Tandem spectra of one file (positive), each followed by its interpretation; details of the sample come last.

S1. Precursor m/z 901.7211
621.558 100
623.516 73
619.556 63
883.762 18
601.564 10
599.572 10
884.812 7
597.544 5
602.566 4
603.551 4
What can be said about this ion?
Likely formula C57H98O6 ([M+Na]+, ion C57H98NaO6+). This scan alone may not settle the call. Estimated probability 0.92. Elutes at 26.8 min.

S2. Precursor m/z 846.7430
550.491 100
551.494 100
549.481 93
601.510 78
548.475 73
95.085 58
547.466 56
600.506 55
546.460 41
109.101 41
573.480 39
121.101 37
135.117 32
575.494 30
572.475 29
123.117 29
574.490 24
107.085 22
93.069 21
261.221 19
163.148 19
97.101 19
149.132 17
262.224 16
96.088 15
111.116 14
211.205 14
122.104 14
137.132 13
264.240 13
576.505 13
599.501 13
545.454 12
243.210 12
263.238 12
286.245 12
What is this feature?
The ion is C53H98NO6+. The selected precursor is its M+2 isotope peak. Elutes at 26.7 min.

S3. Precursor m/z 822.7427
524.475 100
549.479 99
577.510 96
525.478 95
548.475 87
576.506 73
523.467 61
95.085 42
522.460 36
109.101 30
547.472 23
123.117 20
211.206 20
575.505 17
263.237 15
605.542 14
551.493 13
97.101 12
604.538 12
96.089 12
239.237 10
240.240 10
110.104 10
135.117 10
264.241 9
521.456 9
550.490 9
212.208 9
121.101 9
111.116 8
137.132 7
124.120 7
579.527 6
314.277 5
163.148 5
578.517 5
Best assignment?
The ion is C51H98NO6+. The selected precursor is its M+2 isotope peak. Elutes at 27.0 min.

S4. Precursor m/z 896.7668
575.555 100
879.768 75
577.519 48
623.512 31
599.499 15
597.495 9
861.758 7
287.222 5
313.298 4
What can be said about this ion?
Tentative composition C57H102NO6+. This scan alone may not settle the call. Estimated probability 0.78. Elutes at 27.0 min.

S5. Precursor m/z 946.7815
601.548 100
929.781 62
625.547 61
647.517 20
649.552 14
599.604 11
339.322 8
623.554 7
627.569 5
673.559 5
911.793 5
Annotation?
The ion is C61H104NO6+. This scan alone may not settle the call. Elutes at 26.8 min.

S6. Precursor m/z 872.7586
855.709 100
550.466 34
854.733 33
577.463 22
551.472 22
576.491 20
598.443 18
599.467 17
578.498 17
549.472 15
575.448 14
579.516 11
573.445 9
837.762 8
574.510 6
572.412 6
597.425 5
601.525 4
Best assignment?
Tentative composition C55H100NO6+. The selected precursor is its M+2 isotope peak. Elutes at 26.9 min.

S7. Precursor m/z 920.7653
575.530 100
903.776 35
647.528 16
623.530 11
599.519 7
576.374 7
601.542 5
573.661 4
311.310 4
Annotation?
The ion is C59H102NO6+. This scan alone may not settle the call. Elutes at 26.7 min.

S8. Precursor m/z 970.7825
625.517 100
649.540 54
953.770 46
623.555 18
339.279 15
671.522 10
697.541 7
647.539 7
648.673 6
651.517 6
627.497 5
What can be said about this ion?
Likely formula C63H100O6 ([M+NH4]+, ion C63H104NO6+). This scan alone may not settle the call. Estimated probability 0.93. Elutes at 26.6 min.

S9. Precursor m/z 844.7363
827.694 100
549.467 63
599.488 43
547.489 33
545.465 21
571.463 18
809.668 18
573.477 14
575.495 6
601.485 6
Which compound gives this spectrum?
Tentative composition C53H98NO6+. Elutes at 26.7 min.

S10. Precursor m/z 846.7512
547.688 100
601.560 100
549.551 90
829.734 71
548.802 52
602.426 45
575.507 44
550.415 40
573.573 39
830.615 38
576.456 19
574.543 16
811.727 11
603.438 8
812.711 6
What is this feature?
Tentative composition C53H100NO6+. Elutes at 27.0 min.

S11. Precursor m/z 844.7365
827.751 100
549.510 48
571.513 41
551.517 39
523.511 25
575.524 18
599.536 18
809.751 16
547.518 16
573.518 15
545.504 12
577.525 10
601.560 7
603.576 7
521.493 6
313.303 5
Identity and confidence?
Tentative composition C53H98NO6+. Elutes at 26.8 min.

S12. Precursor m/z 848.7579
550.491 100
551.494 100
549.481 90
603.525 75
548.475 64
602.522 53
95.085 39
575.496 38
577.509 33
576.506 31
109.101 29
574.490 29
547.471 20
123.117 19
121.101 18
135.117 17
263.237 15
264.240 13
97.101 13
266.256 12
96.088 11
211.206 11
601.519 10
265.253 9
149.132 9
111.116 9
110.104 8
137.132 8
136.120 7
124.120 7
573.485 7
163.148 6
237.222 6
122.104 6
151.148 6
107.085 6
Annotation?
The ion is C53H100NO6+. The selected precursor is its M+2 isotope peak. Elutes at 27.0 min.

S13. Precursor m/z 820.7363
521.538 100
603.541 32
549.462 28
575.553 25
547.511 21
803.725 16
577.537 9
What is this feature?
Tentative composition C51H98NO6+. Elutes at 27.0 min.

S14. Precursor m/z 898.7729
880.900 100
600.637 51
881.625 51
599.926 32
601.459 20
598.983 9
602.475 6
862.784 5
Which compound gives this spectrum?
Tentative composition C57H102NO6+. The selected precursor is its M+2 isotope peak. Elutes at 26.7 min.

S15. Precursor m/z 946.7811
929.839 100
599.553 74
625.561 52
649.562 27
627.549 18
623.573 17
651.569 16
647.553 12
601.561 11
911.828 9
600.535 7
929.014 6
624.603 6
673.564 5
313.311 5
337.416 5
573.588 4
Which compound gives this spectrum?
Tentative composition C61H104NO6+. Class: Glycerolipids. Estimated probability 0.76. Elutes at 26.7 min.

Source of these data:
Species: Homo sapiens
Material: plasma
Method: LC-MS positive mode, Orbitrap Velos, CSH column
Extract: modified Folch chloroform/methanol
Project: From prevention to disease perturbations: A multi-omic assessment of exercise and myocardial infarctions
